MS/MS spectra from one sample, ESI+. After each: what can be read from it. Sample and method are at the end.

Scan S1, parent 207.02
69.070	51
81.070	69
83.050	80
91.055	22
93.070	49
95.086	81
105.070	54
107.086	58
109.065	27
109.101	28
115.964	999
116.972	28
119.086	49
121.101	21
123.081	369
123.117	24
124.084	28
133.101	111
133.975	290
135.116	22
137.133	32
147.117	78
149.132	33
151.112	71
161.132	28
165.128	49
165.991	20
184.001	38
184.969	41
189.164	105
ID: Reads as inorganic or metal-containing ion. This scan alone may not settle the call. Estimated probability 0.78. RT 330 s.

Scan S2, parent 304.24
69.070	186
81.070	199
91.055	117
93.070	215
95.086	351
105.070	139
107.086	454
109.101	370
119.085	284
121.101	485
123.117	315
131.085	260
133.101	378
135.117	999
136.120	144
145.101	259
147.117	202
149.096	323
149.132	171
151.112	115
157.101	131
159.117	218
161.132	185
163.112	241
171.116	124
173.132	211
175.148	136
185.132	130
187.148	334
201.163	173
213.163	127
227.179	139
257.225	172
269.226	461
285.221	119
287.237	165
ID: Fragments with one fitting formula: 173.132 C13H17+, 163.112 C11H15O+, 159.117 C12H15+, 157.101 C12H13+, 151.112 C10H15O+, 149.132 C11H17+, 149.096 C10H13O+, 147.117 C11H15+, 145.101 C11H13+, 131.085 C10H11+, 123.117 C9H15+, 119.085 C9H11+, 109.101 C8H13+, 107.086 C8H11+, 105.070 C8H9+, 95.086 C7H11+, 93.070 C7H9+, 91.055 C7H7+, 81.070 C6H9+, 69.070 C5H9+. RT 331 s.

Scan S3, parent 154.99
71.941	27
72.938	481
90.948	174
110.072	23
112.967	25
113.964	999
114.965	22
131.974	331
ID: Reads as inorganic or metal-containing ion. Estimated probability 0.80. RT 332 s.

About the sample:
Species: Euphorbiaceae
MS platform: Q-Exactive Plus
Preparation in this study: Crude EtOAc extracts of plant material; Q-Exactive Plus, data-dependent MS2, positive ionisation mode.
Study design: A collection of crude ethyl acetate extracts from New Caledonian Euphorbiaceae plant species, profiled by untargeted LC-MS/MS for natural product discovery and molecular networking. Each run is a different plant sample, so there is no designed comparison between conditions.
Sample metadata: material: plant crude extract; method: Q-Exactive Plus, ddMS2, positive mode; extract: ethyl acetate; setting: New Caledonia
Data set: New Caledonian Euphorbiaceae part1
Accession: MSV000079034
